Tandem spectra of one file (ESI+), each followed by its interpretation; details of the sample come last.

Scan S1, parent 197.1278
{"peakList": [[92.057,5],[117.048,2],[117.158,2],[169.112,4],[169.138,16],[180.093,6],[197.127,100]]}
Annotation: Ion formula probably C10H17N2O2+. This scan alone may not settle the call. RT 433 s.

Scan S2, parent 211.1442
{"peakList": [[86.096,7,"C5H12N+ loss of C6H7NO2"],[171.115,7],[183.150,15,"C10H19N2O+ loss of CO"],[194.119,8,"C11H16NO2+ loss of NH3"],[211.143,100,"C11H19N2O2+ precursor"]]}
Annotation: Likely formula C11H18N2O2 ([M+H]+, ion C11H19N2O2+). Class: Carboxylic acids and derivatives. RT 417 s.
Chance of each structure for C11H18N2O2 [M+H]+: 0.30 Cyclo(proline-leucine), CC(C)CC1NC(=O)C2CCCN2C1=O; 0.70 something else

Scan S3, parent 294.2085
{"peakList": [[101.026,6],[139.083,5],[165.050,16],[175.109,6,"C12H15O+ loss of C5H13NO2"],[187.081,6],[193.116,12],[221.053,5],[221.115,100,"C13H17O3+ loss of C4H11N"],[222.118,24],[223.118,4],[224.098,5],[267.101,5],[277.184,40],[278.173,9,"C16H24NO3+ loss of CH4"],[279.247,4]]}
Annotation: Ion formula C17H28NO3+; adduct and structure open. This scan alone may not settle the call. RT 345 s.
Chance of each structure for C17H24O3 [M+NH4]+: 0.10 3,5-Di-tert-butyl-4-hydroxycinnamic acid, (E)-, CC(C)(C)c1cc(C=CC(=O)O)cc(C(C)(C)C)c1O; 0.90 something else

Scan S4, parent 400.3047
{"peakList": [[86.099,8],[95.084,12,"C7H11+"],[111.123,6],[112.074,13,"C6H10NO+"],[116.069,8,"C5H10NO2+"],[125.068,8],[130.046,16],[131.060,15],[141.913,9],[148.059,100,"C5H10NO4+"],[149.052,19],[164.930,11],[175.115,10],[253.252,10,"C17H33O+ loss of C5H9NO4"],[292.129,8],[295.867,6],[297.189,9],[382.235,11],[383.262,8],[400.308,64,"C22H42NO5+ precursor"]]}
Annotation: Likely formula C22H41NO5 ([M+H]+, ion C22H42NO5+). Class: Carboxylic acids and derivatives. RT 404 s.

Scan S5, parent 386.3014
{"peakList": [[110.072,7,"C5H8N3+"],[113.070,10,"C5H9N2O+"],[114.050,6],[115.085,5,"C5H11N2O+"],[127.152,5],[148.044,5],[159.059,7],[159.078,16],[160.082,7],[176.101,5,"C6H14N3O3+"],[191.180,5,"C14H23+ loss of C6H17N3O4"],[211.178,5,"C12H23N2O+ loss of C8H17NO3"],[212.178,5],[228.231,11,"C14H30NO+ loss of C6H10N2O3"],[304.118,5],[307.259,5],[325.263,4],[368.267,7],[369.273,100,"C20H37N2O4+ loss of NH3"],[370.282,20],[371.231,6],[371.267,6],[375.151,6]]}
Annotation: Ion formula probably C20H40N3O4+. RT 332 s.

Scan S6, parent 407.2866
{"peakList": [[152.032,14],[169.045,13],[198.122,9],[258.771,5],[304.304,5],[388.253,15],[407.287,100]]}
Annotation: Ion formula C21H40N2NaO4+; adduct and structure open. Another ion of the same compound would help confirm this. RT 376 s.

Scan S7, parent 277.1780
{"peakList": [[107.083,7],[111.041,4],[136.003,5],[152.081,4],[161.102,6],[165.036,11],[165.052,7],[174.056,4],[175.109,5],[193.086,3,"C11H13O3+ loss of C6H12"],[193.121,9,"C12H17O2+ loss of C5H8O"],[212.893,4],[221.115,70,"C13H17O3+ loss of C4H8"],[221.182,4],[222.090,6],[222.118,5],[228.974,5],[233.112,5],[234.204,5],[236.026,4],[248.102,3],[249.164,7],[258.184,5],[277.182,100,"C17H25O3+ precursor"]]}
Annotation: Ion formula probably C17H25O3+. This scan alone may not settle the call. RT 344 s.

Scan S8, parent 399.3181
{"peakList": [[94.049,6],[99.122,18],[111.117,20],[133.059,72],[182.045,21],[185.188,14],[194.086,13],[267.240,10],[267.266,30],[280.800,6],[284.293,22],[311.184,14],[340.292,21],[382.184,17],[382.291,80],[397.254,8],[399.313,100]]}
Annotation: Precursor loses NH3 to 382.291. Ranked ion formulas (unconfirmed): C22H43N2O4+, score 0.81. If right, neutral C22H42N2O4, [M+H]+. Assuming C22H43N2O4+: assigned ions: 382.291 C22H40NO4+, 284.293 C18H38NO+, 267.266 C18H35O+, 267.240 C16H31N2O+, 185.188 C12H25O+, 133.059 C4H9N2O3+, 111.117 C8H15+, 94.049 C2H8NO3+. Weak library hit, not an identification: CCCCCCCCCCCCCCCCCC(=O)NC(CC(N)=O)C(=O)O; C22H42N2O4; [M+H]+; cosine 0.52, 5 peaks. RT 415 s.

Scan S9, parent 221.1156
{"peakList": [[125.061,4,"C7H9O2+ loss of C6H8O"],[137.059,10,"C8H9O2+ loss of C5H8O"],[152.145,3],[163.077,3,"C10H11O2+ loss of C3H6O"],[165.053,12,"C9H9O3+ loss of C4H8"],[166.091,4],[175.104,2],[179.096,3],[193.121,10,"C12H17O2+ loss of CO"],[194.122,4],[195.034,3],[203.112,3],[203.176,1],[221.115,100,"C13H17O3+ precursor"]]}
Annotation: Ion formula probably C13H17O3+. RT 345 s.

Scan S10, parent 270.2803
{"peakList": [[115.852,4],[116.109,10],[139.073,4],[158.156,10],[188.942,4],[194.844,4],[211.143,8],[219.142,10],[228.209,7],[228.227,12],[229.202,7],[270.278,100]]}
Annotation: Ion formula probably C17H36NO+. This scan alone may not settle the call. RT 440 s.

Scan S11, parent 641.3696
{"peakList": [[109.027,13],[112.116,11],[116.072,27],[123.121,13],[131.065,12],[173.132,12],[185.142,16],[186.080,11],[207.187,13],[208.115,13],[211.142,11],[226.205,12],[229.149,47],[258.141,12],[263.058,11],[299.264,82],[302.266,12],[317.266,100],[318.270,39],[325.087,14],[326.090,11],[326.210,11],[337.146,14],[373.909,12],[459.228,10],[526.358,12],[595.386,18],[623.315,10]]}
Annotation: Ion formula C30H57O14+; adduct and structure open. This scan alone may not settle the call. Some main peaks are unassigned, so the spectrum may be mixed. RT 329 s.

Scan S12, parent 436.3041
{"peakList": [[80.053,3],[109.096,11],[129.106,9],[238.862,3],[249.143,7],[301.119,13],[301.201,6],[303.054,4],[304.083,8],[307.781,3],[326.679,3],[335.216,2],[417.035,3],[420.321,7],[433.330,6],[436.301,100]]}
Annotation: Ion formula C23H43NNaO5+; adduct and structure open. Another ion of the same compound would help confirm this. RT 426 s.

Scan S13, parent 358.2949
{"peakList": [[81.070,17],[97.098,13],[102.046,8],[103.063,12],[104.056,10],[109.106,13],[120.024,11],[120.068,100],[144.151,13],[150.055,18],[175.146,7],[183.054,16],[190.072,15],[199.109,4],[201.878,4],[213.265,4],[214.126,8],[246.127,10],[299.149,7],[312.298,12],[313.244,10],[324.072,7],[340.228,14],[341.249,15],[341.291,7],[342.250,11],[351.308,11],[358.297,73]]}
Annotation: Ion formula probably C20H40NO4+. Some main peaks are unassigned, so the spectrum may be mixed. RT 401 s.

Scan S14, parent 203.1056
{"peakList": [[83.035,11],[93.946,10],[155.081,7],[161.054,9],[161.096,100,"C11H13O+ loss of C2H2O"],[162.107,17]]}
Annotation: Tentatively octadecanoyl-[ACP], C=C(C)C1Cc2cc(C(C)=O)ccc2O1 (C13H14O2, [M+H]+). RT 367 s.
Chance of each structure for C13H14O2 [M+H]+: 0.52 octadecanoyl-[ACP], C=C(C)C1Cc2cc(C(C)=O)ccc2O1; 0.48 something else

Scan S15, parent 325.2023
{"peakList": [[163.043,14],[181.125,10],[185.136,7],[191.110,12],[192.110,7],[193.092,9],[195.062,9],[195.116,8,"C15H15+ loss of C3H14O5"],[195.139,13,"C12H19O2+ loss of C6H10O3"],[209.086,10],[209.118,83,"C12H17O3+ loss of C6H12O2"],[237.110,58,"C13H17O4+ loss of C5H12O"],[238.116,7],[269.071,9],[269.098,9],[269.137,47,"C14H21O5+ loss of C4H8"],[270.139,11],[280.143,11],[280.199,9],[293.169,26],[294.151,11],[295.175,10],[304.300,8],[325.203,100,"C18H29O5+ precursor"]]}
Annotation: Likely formula C18H28O5 ([M+H]+, ion C18H29O5+). This scan alone may not settle the call. RT 339 s.

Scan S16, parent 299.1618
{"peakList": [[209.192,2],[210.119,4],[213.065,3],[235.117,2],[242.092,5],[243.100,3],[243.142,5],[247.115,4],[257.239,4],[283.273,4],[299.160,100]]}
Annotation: Ion formula C17H24NaO3+; adduct and structure open. Another ion of the same compound would help confirm this. RT 344 s.

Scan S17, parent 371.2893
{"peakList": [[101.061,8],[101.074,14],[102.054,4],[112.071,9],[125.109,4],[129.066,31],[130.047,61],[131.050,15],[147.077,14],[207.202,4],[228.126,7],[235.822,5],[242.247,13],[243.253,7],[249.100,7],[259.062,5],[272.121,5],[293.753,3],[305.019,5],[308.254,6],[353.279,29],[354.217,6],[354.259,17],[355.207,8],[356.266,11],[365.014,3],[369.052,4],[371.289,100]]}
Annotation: Ion formula C20H39N2O4+; adduct and structure open. RT 353 s.

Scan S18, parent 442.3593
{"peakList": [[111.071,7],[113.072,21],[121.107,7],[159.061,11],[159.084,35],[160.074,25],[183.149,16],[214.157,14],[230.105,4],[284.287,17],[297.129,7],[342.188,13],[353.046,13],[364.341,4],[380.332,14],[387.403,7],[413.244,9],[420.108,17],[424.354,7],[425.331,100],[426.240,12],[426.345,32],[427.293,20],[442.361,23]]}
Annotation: Ion formula probably C24H48N3O4+. This scan alone may not settle the call. RT 407 s.

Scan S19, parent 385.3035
{"peakList": [[112.077,37,"C6H10NO+"],[129.102,6,"C6H13N2O+"],[175.107,87,"C7H15N2O3+"],[176.110,13],[325.287,5,"C19H37N2O2+ loss of C2H4O2"],[367.295,20,"C21H39N2O3+ loss of H2O"],[368.290,4],[385.303,100,"C21H41N2O4+ precursor"]]}
Annotation: Likely formula C21H40N2O4 ([M+H]+, ion C21H41N2O4+). Class: Carboxylic acids and derivatives. RT 344 s.
Chance of each structure for C21H40N2O4 [M+H]+: 0.10 CCCCCCCCCCCCCC(=O)NC(CCCNC(C)=O)C(=O)O (in silico); 0.09 CCCCCCCCCCCCCC(=O)NCCCC(NC(C)=O)C(=O)O (in silico); 0.81 something else

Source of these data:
Sample origin: Staphylococcus epidermidis
Mass spectrometer: maXis
Study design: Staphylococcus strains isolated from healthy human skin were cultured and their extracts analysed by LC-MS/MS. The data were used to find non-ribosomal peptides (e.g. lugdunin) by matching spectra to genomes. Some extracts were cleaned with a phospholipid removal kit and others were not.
Sample: material: bacterial culture supernatant extract; extract: methanol; setting: healthy human skin isolate; medium: Tryptic Soy Broth
Data set: Staphylococcus healthy skin isolates
